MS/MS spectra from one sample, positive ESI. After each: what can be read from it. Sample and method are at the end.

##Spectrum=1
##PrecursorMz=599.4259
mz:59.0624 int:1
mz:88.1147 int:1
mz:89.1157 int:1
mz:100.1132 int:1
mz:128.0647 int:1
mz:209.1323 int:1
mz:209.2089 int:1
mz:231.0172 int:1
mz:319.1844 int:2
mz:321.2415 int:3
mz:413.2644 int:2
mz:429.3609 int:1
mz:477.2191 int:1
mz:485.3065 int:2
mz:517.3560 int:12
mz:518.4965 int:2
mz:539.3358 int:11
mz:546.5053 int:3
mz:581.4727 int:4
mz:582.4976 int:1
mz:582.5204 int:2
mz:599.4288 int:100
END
Best ion formula, uncertain: C35H60NaO6+. This ion alone may not settle the call. RT = 4.8 min

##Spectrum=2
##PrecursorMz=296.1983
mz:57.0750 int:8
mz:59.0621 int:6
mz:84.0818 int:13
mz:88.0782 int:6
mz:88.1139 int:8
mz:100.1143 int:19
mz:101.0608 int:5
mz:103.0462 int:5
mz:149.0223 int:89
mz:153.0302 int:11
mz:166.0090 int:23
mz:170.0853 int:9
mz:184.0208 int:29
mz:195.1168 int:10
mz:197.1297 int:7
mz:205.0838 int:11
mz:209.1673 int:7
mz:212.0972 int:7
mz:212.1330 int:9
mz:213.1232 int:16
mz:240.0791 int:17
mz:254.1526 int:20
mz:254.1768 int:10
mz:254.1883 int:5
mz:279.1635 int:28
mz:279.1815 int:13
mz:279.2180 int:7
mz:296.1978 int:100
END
Mass differences fit C3H6 to 254.1526. Low-mass fragments fit 101.0608 C5H9O2+, 84.0818 C5H10N+. No formula scored well. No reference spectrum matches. RT = 5.0 min

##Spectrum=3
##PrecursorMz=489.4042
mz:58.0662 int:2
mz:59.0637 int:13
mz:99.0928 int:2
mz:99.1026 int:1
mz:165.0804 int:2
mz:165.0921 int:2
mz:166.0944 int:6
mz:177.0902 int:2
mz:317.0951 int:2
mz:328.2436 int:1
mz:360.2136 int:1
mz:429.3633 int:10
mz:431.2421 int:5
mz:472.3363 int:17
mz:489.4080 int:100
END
Low-mass fragments fit 165.0921 C10H13O2+, 99.0928 C5H11N2+, 58.0662 C3H8N+. No formula scored well. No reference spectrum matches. RT = 5.4 min

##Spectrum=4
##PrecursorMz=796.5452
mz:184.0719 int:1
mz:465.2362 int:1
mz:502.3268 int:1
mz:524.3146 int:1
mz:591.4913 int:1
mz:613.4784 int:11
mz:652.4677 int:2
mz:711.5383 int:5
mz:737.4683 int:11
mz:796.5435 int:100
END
Ion formula C42H80NNaO9P+; adduct and structure open. RT = 5.4 min

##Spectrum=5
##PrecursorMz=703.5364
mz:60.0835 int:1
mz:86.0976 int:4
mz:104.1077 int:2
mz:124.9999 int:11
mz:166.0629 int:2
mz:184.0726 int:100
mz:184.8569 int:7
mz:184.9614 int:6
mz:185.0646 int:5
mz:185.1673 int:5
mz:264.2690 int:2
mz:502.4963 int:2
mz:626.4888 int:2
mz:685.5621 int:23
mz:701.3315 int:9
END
Tentatively the lipid SM 33:2;O3 (C38H75N2O7P, [M+H]+). (p = 0.59). RT = 5.8 min

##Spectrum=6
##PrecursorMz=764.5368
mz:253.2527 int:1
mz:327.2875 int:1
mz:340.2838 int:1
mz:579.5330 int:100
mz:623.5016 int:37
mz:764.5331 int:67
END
No formula scored well. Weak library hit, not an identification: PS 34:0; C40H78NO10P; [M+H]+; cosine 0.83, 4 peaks. RT = 6.3 min

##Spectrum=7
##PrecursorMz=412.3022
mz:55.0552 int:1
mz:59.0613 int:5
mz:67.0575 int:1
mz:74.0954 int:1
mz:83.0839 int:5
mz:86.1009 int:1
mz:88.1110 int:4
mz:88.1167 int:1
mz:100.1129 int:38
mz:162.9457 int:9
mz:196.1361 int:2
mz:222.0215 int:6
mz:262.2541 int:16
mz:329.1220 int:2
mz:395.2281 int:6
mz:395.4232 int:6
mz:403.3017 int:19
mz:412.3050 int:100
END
Low-mass fragments fit 100.1129 C6H14N+, 59.0613 C2H7N2+. No formula scored well. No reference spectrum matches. RT = 7.3 min

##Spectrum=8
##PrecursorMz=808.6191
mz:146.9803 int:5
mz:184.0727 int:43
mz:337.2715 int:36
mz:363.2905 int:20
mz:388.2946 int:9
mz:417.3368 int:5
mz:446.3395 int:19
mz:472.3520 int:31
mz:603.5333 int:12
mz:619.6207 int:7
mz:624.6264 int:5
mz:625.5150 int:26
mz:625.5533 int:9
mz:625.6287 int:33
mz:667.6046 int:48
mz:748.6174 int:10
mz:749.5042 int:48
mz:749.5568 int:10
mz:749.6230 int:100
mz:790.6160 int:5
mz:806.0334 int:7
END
Mass differences fit C2H8NO4P to 667.6046. Best ion formula, uncertain: C47H87NO7P+. Likely class: Glycerophospholipids. A better scan would help confirm this. (p = 0.88). RT = 7.9 min

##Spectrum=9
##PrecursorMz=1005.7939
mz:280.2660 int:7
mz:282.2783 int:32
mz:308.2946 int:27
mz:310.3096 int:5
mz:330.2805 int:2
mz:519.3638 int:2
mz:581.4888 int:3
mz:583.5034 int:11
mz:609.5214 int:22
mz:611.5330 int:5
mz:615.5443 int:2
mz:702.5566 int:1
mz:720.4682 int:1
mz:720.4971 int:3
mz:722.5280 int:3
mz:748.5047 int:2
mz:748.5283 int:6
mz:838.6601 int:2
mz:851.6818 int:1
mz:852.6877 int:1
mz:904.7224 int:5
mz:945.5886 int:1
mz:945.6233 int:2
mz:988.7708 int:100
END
Mass differences fit NH3 to 988.7708. Best ion formula, uncertain: C55H109N2O13+. This ion alone may not settle the call. (p = 0.59). RT = 8.4 min

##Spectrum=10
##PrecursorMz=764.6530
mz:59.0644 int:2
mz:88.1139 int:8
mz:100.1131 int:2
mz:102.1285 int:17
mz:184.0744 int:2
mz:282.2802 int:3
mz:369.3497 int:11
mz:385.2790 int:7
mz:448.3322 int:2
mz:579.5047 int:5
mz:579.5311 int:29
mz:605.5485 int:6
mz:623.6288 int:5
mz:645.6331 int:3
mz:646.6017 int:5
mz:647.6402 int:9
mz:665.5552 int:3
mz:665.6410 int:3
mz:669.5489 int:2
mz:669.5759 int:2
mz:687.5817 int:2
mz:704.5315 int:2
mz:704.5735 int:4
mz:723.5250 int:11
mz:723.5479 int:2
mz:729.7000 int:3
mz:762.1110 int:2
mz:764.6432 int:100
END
Low-mass fragments fit 102.1285 C6H16N+, 100.1131 C6H14N+. No formula scored well. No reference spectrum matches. RT = 8.6 min

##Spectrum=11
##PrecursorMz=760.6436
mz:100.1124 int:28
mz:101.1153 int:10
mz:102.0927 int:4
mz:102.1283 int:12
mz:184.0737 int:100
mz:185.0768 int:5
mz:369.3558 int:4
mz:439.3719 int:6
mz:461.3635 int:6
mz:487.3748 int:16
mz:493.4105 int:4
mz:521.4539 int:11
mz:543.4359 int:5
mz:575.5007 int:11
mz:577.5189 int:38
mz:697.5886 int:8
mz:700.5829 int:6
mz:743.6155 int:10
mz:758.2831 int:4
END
Low-mass fragments fit 102.1283 C6H16N+, 100.1124 C6H14N+. No formula scored well. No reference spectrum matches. RT = 9.2 min

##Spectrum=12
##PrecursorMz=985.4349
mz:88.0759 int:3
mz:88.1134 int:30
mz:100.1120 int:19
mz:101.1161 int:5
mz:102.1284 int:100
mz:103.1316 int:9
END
Low-mass fragments fit 102.1284 C6H16N+, 100.1120 C6H14N+. No formula scored well. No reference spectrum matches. RT = 10.4 min

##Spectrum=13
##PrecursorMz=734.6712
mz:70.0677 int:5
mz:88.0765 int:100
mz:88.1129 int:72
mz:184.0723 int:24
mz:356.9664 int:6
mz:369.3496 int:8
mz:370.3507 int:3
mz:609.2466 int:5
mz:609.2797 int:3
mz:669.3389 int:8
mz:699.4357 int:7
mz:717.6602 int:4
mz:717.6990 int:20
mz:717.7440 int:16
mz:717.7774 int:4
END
Low-mass fragments fit 88.1129 C5H14N+, 88.0765 C4H10NO+. No formula scored well. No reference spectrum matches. RT = 10.5 min

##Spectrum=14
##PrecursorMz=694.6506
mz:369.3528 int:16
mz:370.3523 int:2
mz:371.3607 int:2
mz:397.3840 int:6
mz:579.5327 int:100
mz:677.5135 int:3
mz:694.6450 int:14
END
Best ion formula, uncertain: C47H84NO2+. A better scan would help confirm this. RT = 11.0 min

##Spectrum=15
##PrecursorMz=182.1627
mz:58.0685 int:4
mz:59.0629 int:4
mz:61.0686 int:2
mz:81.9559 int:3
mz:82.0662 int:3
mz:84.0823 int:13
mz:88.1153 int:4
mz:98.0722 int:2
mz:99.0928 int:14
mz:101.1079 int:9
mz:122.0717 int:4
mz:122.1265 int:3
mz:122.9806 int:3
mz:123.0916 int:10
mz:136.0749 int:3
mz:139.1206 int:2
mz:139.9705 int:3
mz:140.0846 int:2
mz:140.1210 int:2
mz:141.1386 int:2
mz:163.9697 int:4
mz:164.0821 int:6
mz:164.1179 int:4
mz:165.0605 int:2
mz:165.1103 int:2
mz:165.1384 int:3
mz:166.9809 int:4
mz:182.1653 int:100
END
Low-mass fragments fit 101.1079 C5H13N2+. No formula scored well. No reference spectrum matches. RT = 12.2 min

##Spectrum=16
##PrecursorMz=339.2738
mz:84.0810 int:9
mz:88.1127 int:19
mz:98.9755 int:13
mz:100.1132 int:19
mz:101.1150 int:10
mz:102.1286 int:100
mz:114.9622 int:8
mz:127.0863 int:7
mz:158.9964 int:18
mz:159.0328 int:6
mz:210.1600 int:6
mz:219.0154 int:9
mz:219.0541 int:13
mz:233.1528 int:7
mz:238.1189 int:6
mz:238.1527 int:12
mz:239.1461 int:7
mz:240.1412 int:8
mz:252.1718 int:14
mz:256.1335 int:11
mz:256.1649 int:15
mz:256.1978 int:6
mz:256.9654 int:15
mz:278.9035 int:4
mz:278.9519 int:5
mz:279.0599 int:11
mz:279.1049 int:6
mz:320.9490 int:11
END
Low-mass fragments fit 102.1286 C6H16N+, 100.1132 C6H14N+, 88.1127 C5H14N+, 84.0810 C5H10N+. No formula scored well. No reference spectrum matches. RT = 12.9 min

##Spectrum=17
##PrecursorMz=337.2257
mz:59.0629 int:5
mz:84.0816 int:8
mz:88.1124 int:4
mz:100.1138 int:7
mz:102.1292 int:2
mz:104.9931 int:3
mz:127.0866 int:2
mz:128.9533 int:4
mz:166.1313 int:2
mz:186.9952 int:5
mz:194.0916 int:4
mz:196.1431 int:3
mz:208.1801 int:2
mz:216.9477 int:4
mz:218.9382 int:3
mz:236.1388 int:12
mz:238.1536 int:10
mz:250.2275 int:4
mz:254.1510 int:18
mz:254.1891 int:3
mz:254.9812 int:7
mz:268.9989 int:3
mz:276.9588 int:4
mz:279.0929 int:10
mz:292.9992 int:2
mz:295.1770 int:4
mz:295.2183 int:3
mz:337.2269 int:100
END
Low-mass fragments fit 88.1124 C5H14N+, 84.0816 C5H10N+. Commonly read as 84.0816 (lysine or pipecolate immonium), though other structures fit. No formula scored well. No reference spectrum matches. RT = 13.4 min

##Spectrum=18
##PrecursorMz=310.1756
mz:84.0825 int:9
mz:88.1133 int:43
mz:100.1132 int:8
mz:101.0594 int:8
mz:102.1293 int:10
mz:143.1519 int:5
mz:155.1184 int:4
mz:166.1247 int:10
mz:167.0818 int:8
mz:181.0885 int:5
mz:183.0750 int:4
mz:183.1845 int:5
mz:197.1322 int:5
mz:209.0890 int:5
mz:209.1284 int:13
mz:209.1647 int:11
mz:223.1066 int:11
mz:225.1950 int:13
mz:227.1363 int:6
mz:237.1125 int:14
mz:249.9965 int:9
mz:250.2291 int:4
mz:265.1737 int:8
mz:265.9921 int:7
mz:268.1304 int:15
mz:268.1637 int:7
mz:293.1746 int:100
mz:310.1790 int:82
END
Mass differences fit C3H6 to 268.1304. Low-mass fragments fit 100.1132 C6H14N+. No formula scored well. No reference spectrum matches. RT = 13.6 min

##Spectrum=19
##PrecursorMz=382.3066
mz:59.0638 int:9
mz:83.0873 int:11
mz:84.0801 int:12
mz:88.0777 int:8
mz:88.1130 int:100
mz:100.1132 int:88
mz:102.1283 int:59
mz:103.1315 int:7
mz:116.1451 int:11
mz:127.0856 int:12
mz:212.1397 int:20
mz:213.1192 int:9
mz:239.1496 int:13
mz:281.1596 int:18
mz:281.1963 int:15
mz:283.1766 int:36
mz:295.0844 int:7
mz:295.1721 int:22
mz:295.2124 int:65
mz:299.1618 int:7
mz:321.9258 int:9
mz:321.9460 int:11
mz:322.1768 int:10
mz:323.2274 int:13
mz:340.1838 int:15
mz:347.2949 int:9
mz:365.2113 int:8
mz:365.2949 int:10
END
Low-mass fragments fit 102.1283 C6H16N+, 100.1132 C6H14N+, 88.1130 C5H14N+, 84.0801 C5H10N+. No formula scored well. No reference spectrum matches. RT = 14.3 min

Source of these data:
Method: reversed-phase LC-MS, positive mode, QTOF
Run type: pooled QC
Project: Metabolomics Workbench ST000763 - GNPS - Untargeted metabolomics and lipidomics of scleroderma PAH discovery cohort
